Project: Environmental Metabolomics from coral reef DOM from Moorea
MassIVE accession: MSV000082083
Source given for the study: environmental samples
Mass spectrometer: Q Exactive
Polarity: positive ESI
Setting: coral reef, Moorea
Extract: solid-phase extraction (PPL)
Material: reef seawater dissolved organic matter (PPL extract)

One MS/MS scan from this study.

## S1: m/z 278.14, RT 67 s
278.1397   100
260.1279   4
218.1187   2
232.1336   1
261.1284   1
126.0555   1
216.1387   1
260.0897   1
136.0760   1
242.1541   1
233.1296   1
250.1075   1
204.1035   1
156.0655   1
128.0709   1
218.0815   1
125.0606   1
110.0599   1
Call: By mass alone: 156.0655 C7H10NO3+, 136.0760 C8H10NO+, 128.0709 C6H10NO2+, 126.0555 C6H8NO2+, 110.0599 C6H8NO+. Possible markers: 136.0760 (tyrosine immonium). No confident formula. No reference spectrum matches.
